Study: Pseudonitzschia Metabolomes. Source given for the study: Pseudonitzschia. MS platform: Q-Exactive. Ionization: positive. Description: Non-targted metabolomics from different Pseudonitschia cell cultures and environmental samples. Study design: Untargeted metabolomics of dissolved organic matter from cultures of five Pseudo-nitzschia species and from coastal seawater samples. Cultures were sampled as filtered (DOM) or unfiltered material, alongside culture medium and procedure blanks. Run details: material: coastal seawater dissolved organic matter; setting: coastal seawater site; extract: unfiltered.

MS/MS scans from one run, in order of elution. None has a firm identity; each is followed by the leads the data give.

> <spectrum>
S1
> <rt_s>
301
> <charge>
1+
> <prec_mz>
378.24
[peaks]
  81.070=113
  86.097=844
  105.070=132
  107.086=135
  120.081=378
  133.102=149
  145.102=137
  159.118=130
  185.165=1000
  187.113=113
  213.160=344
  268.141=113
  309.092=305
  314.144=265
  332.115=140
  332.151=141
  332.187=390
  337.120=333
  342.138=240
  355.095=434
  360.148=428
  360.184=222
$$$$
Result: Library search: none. No confident formula. Small ions: 145.102 C11H13+, 133.102 C10H13+, 120.081 C8H10N+, 107.086 C8H11+, 86.097 C5H12N+. Commonly read as 120.081 (phenylalanine immonium), 86.097 (leucine or isoleucine immonium), though other structures fit.

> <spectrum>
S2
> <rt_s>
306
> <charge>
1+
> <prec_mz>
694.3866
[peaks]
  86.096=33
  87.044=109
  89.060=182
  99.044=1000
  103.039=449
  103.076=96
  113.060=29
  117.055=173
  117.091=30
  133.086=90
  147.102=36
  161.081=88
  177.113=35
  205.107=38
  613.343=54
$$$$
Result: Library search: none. No confident formula. Small ions: 117.055 C5H9O3+, 103.039 C4H7O3+, 99.044 C5H7O2+, 89.060 C4H9O2+, 87.044 C4H7O2+. Commonly read as 89.060 (polyethylene glycol unit), though other structures fit.

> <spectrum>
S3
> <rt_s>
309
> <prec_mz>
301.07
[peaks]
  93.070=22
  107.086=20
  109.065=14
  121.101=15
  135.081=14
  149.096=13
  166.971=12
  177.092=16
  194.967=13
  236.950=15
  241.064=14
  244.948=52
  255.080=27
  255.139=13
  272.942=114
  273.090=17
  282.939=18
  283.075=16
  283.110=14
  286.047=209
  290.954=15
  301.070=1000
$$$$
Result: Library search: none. No confident formula. Small ions: 149.096 C10H13O+, 135.081 C9H11O+, 109.065 C7H9O+, 107.086 C8H11+, 93.070 C7H9+.

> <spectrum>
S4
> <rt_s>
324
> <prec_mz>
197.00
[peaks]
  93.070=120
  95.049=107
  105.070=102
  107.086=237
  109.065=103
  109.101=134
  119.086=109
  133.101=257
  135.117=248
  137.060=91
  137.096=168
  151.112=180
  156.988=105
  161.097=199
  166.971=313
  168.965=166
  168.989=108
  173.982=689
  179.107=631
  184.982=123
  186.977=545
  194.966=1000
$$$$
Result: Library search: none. No confident formula.

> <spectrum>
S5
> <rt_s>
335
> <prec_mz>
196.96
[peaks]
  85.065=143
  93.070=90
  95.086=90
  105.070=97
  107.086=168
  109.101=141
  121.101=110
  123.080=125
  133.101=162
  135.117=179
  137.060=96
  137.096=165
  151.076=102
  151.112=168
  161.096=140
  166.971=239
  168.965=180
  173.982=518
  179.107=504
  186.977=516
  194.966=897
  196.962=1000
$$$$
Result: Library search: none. No confident formula.

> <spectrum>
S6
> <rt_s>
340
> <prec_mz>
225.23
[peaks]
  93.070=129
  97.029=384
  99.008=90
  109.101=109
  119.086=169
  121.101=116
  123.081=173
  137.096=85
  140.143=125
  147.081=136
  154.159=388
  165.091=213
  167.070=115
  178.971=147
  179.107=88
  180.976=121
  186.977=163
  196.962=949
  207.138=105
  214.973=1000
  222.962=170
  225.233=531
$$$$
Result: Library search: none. No confident formula.

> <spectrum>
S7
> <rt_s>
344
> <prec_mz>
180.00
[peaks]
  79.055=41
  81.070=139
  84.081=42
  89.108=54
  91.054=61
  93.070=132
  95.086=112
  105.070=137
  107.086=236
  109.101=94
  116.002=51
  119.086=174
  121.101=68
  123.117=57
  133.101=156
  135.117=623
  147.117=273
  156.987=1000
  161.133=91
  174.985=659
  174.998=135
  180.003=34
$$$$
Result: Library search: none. No confident formula.

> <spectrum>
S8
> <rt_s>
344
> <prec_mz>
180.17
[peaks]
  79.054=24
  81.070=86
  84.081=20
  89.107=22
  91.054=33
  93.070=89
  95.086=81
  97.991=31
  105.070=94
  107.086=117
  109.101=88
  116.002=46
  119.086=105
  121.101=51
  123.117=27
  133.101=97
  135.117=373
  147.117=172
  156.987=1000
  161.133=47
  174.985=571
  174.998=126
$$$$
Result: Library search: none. No confident formula.

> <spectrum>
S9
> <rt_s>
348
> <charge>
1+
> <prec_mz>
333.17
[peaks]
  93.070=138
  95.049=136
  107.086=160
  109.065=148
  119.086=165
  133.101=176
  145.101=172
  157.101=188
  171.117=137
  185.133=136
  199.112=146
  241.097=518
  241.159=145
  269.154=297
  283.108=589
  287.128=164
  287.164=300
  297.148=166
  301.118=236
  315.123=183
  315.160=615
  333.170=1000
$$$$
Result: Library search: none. No confident formula. Small ions: 157.101 C12H13+, 145.101 C11H13+, 133.101 C10H13+, 119.086 C9H11+, 107.086 C8H11+.

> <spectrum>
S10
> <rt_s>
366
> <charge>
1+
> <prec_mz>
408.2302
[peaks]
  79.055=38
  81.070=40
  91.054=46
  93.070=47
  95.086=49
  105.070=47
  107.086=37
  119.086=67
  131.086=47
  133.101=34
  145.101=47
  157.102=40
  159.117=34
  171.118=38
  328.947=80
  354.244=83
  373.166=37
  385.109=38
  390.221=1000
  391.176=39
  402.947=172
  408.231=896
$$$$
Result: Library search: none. No confident formula. Small ions: 119.086 C9H11+.

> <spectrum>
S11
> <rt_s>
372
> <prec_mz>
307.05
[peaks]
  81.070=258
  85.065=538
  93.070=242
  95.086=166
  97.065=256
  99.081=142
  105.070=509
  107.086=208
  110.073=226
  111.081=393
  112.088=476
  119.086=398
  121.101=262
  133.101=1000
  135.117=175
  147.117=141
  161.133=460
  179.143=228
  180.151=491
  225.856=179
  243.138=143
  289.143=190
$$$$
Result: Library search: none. No confident formula. Small ions: 121.101 C9H13+, 119.086 C9H11+, 111.081 C7H11O+, 105.070 C8H9+, 85.065 C5H9O+.

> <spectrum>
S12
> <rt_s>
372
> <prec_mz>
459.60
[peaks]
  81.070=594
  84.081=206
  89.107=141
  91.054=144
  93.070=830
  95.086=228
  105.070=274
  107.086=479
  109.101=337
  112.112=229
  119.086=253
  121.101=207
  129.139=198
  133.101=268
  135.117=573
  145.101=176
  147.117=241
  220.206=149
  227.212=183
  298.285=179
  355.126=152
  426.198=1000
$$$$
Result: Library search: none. No confident formula. Small ions: 135.117 C10H15+, 109.101 C8H13+, 107.086 C8H11+, 93.070 C7H9+, 81.070 C6H9+.

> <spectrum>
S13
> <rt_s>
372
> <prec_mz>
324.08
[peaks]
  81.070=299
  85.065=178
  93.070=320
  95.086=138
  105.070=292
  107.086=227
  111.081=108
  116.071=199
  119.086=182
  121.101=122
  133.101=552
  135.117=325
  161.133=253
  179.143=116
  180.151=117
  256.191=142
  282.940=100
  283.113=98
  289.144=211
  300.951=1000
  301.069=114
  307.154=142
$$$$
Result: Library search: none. No confident formula. Small ions: 116.071 C5H10NO2+, 107.086 C8H11+, 105.070 C8H9+, 93.070 C7H9+, 81.070 C6H9+.

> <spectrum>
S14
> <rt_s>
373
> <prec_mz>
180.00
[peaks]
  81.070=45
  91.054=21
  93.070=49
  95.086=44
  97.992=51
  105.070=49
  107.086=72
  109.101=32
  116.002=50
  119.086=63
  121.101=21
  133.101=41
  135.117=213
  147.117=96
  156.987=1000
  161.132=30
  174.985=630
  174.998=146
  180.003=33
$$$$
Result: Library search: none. No confident formula.

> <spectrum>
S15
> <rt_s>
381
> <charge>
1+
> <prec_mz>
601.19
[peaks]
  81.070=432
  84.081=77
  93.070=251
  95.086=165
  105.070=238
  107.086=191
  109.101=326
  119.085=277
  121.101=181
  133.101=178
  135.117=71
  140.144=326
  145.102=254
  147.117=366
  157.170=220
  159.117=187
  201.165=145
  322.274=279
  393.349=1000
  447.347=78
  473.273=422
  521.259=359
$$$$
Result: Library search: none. No confident formula. Small ions: 147.117 C11H15+, 140.144 C9H18N+, 119.085 C9H11+, 109.101 C8H13+, 81.070 C6H9+.

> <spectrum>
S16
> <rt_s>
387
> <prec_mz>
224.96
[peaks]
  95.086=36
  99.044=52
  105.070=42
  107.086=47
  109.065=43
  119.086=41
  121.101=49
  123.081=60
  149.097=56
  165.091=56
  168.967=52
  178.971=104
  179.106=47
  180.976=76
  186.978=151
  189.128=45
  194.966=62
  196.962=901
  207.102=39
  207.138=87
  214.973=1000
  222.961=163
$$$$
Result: Likely inorganic or metal-containing ion. This scan alone may not settle the call.

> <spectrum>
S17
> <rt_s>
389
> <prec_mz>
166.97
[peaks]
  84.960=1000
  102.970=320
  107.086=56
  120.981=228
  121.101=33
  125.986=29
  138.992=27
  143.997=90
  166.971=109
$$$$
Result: Likely inorganic or metal-containing ion.

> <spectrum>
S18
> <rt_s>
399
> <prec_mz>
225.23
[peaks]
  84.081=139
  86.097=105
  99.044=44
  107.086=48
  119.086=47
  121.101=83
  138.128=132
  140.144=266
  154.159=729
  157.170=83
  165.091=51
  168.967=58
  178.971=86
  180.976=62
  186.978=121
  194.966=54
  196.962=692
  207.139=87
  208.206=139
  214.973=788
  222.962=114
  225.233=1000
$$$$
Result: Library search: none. No confident formula.

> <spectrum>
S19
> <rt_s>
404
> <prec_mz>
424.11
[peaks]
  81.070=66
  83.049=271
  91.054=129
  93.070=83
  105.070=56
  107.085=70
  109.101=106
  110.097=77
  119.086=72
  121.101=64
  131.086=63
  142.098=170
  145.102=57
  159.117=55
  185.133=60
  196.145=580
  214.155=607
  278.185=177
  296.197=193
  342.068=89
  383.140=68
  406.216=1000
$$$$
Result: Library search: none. No confident formula. Small ions: 142.098 C6H12N3O+, 109.101 C8H13+, 93.070 C7H9+, 91.054 C7H7+, 83.049 C5H7O+.

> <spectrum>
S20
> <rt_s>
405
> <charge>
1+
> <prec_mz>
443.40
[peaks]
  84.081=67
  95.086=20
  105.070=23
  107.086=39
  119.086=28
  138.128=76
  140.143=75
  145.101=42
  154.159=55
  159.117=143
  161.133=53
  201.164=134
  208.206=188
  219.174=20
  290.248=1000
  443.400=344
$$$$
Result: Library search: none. No confident formula. Small ions: 159.117 C12H15+, 154.159 C10H20N+, 140.143 C9H18N+, 138.128 C9H16N+, 84.081 C5H10N+.

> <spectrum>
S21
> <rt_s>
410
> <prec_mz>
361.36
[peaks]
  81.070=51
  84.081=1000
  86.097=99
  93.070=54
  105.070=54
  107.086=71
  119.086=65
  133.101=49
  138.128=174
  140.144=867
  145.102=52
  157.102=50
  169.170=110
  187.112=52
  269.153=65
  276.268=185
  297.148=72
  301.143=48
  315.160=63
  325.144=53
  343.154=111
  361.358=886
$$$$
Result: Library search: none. No confident formula. Small ions: 169.170 C10H21N2+, 140.144 C9H18N+, 138.128 C9H16N+, 86.097 C5H12N+, 84.081 C5H10N+. Commonly read as 84.081 (lysine or pipecolate immonium), though other structures fit.

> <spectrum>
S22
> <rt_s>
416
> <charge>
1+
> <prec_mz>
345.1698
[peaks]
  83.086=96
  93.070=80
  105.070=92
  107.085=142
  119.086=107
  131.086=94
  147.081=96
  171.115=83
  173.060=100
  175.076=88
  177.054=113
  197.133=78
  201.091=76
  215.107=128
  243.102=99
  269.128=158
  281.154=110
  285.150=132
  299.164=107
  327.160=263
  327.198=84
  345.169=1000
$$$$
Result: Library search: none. No confident formula. Small ions: 131.086 C10H11+, 119.086 C9H11+, 107.085 C8H11+, 105.070 C8H9+, 83.086 C6H11+.
